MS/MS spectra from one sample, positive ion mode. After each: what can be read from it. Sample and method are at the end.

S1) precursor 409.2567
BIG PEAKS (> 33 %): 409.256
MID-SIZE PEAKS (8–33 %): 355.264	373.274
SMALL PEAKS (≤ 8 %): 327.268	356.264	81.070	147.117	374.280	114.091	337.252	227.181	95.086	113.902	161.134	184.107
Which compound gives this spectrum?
By mass alone: 147.117 C11H15+, 114.091 C6H12NO+, 95.086 C7H11+, 81.070 C6H9+. It comes off at 314 s.

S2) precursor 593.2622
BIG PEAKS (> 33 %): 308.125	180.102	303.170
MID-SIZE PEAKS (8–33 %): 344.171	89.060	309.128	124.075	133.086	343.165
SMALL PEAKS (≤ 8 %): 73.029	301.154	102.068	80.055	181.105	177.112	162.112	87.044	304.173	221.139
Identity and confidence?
Likely Piperine, O=C(C=CC=Cc1ccc2c(c1)OCO2)N1CCCCC1 (C17H19NO3, [2M+Na]+). Class: Benzodioxoles. This ion alone may not settle the call. It comes off at 318 s.

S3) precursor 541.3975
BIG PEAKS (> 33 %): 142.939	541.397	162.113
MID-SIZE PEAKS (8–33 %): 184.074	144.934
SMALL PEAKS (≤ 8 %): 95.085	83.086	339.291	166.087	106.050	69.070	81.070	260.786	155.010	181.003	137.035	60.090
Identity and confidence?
The ion is C31H54N2NaO4+. This ion alone may not settle the call. Much of the strong signal is not assigned to this ion. It comes off at 321 s.

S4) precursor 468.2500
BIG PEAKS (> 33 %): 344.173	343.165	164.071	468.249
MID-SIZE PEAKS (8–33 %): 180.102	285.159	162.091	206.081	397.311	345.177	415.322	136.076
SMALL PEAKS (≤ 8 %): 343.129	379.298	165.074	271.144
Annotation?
By mass alone: 136.076 C8H10NO+. Formula candidates: C26H34N3O5+ 0.12. It comes off at 301 s.

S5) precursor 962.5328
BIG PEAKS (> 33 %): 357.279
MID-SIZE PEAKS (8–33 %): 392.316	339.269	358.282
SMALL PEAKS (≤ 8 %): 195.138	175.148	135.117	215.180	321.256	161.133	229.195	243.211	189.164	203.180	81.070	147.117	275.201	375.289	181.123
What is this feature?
Likely CC(CCC(=O)O)C1CCC2C3CCC4CC(OS(=O)(=O)O)CCC4(C)C3CC(O)C12C or a close isomer (C24H40O7S, [2M+NH4]+). Class: Steroids and steroid derivatives. This ion alone may not settle the call. It comes off at 296 s.

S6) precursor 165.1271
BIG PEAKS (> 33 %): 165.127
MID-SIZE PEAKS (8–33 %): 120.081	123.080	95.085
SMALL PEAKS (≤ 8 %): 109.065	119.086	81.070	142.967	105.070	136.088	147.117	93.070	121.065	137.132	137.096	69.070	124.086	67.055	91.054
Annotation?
Neutral losses: C3H6 to 123.080, C2H6O to 119.086, C4H8 to 109.065. By mass alone: 147.117 C11H15+, 123.080 C8H11O+, 120.081 C8H10N+, 119.086 C9H11+, 109.065 C7H9O+, 105.070 C8H9+, 95.085 C7H11+, 81.070 C6H9+. It comes off at 303 s.

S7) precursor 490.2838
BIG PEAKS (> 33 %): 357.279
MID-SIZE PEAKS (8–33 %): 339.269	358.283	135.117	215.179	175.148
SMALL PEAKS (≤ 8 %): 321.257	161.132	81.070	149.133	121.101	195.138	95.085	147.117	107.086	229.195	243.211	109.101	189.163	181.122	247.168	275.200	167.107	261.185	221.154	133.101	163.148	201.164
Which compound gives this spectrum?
Assigned ions: 215.179 C16H23+, 175.148 C13H19+, 161.132 C12H17+, 149.133 C11H17+, 135.117 C10H15+, 81.070 C6H9+. The ion is C24H44NO7S+. It comes off at 296 s.

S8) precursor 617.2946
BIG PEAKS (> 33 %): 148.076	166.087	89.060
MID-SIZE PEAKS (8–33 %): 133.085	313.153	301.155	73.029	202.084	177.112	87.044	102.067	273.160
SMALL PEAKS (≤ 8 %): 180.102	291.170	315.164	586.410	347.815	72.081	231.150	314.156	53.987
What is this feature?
By mass alone: 89.060 C4H9O2+, 87.044 C4H7O2+, 73.029 C3H5O2+. It comes off at 293 s.

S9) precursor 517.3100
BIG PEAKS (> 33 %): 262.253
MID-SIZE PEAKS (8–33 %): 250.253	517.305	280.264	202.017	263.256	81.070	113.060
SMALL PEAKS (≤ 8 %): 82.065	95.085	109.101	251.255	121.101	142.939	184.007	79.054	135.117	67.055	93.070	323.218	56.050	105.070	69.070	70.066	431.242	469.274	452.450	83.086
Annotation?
By mass alone: 113.060 C6H9O2+, 81.070 C6H9+. It comes off at 317 s.

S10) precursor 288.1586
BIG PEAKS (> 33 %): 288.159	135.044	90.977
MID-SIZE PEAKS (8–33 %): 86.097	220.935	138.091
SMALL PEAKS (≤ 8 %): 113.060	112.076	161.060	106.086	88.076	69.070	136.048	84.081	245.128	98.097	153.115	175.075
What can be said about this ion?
Fragment formulas: 135.044 C8H7O2+, 86.097 C5H12N+. Likely Piperanine, O=C(C=CCCc1ccc2c(c1)OCO2)N1CCCCC1 (C17H21NO3, [M+H]+). Class: Benzodioxoles. It comes off at 310 s.
Candidates for C17H21NO3 [M+H]+, with the chance of each: Piperanine, O=C(C=CCCc1ccc2c(c1)OCO2)N1CCCCC1 (0.86) | something else (0.14)

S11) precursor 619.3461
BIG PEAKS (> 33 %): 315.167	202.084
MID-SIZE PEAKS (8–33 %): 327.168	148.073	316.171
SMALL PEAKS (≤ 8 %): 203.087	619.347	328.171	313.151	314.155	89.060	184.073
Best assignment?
Peaks explained: 202.084 C10H13NNaO2+, 148.073 C7H11NNaO+. Likely Stercobilinogen, CCC1C(=O)NC(Cc2[nH]c(Cc3[nH]c(CC4NC(=O)C(C)C4CC)c(C)c3CCC(=O)O)c(CCC(=O)O)c2C)C1C (C33H48N4O6, [M+Na]+). It comes off at 308 s.
Candidates for C33H48N4O6 [M+Na]+, with the chance of each: Stercobilinogen, CCC1C(=O)NC(Cc2[nH]c(Cc3[nH]c(CC4NC(=O)C(C)C4CC)c(C)c3CCC(=O)O)c(CCC(=O)O)c2C)C1C (0.77) | something else (0.23)

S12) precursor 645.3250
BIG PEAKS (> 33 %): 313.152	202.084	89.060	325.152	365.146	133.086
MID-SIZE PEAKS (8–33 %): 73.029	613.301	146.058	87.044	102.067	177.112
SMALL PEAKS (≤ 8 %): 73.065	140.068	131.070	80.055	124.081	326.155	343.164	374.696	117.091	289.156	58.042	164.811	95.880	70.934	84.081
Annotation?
Neutral losses: CH4O to 613.301. By mass alone: 89.060 C4H9O2+, 87.044 C4H7O2+, 73.065 C4H9O+, 73.029 C3H5O2+. It comes off at 309 s.

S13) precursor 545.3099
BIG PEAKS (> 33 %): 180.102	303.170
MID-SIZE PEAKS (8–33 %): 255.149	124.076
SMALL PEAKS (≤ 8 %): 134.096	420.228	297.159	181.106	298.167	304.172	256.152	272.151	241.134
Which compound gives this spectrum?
Assigned ions: 420.228 C25H30N3O3+, 303.170 C17H23N2O3+, 255.149 C16H19N2O+, 180.102 C10H14NO2+, 134.096 C9H12N+, 124.076 C7H10NO+. Tentative composition C32H41N4O4+. It comes off at 299 s.

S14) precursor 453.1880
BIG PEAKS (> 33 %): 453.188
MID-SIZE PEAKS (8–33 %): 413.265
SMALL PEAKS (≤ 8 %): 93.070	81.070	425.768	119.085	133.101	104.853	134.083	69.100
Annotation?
By mass alone: 133.101 C10H13+, 119.085 C9H11+, 93.070 C7H9+, 81.070 C6H9+. It comes off at 313 s.

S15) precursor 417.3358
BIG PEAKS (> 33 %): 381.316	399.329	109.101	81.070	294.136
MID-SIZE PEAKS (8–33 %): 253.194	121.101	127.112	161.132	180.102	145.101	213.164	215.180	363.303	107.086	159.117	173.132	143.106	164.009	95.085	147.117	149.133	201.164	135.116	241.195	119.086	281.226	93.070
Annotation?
Neutral losses: 2 H2O to 381.316, 3 H2O to 363.303. Fragments: 381.316 C27H41O+, 109.101 C8H13+, 81.070 C6H9+. Ion C27H45O3+, likely [M+H-2H2O]+ of C27H48O5; structure open. Class: Steroids and steroid derivatives. It comes off at 296 s.
Candidates, with the chance of each: 5beta-Bufol, CC(CCCC(C)(O)CO)C1CCC2C3C(O)CC4CC(O)CCC4(C)C3CC(O)C12C as [M+H-2H2O]+ (0.06) | 5b-Cholestane-3a,7a,12a,24,25-pentol, CC(CCC(O)C(C)(C)O)C1CCC2C3C(O)CC4CC(O)CCC4(C)C3CC(O)C12C as [M+H-2H2O]+ (0.05) | Secalciferol, C=C1CCC(O)CC1=CC=C1CCCC2(C)C1CCC2C(C)CCC(O)C(C)(C)O as [M+H]+ (0.04) | something else (0.85)

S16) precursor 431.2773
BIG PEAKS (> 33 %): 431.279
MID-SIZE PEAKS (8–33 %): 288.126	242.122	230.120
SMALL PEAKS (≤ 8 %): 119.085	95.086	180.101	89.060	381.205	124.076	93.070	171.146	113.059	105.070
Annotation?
The ion is C24H40NaO5+. This ion alone may not settle the call. It comes off at 297 s.

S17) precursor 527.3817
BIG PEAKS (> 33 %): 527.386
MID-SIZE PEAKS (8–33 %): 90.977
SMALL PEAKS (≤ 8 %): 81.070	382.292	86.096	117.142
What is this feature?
By mass alone: 86.096 C5H12N+, 81.070 C6H9+. It comes off at 311 s.

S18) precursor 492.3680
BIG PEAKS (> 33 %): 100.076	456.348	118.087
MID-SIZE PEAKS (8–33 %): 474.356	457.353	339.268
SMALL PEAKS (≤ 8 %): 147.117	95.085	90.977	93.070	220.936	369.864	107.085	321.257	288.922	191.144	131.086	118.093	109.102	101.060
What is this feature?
Neutral losses: 2 H2O to 456.348. Fragments: 456.348 C29H46NO3+, 118.087 C5H12NO2+, 100.076 C5H10NO+. Likely Val-DCA, CC(C)C(NC(=O)CCC(C)C1CCC2C3CCC4CC(O)CCC4(C)C3CC(O)C12C)C(=O)O or a close isomer (C29H49NO5, [M+H]+). Class: Steroids and steroid derivatives. It comes off at 320 s.

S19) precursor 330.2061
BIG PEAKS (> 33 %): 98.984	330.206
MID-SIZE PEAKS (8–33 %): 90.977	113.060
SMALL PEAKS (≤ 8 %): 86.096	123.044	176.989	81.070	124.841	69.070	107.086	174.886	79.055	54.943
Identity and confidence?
Tentative composition C20H28NO3+. A better scan would help confirm this. Much of the strong signal is not assigned to this ion. It comes off at 312 s.

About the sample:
Organism: Homo sapiens
Instrument: Q Exactive
Preparation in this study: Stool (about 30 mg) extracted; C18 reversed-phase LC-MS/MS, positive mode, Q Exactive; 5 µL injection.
Clinical group: inflammatory bowel disease
Material: feces
Method: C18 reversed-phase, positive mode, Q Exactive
Dataset: SEED - Hyperbaric
Keywords: stool
Accession: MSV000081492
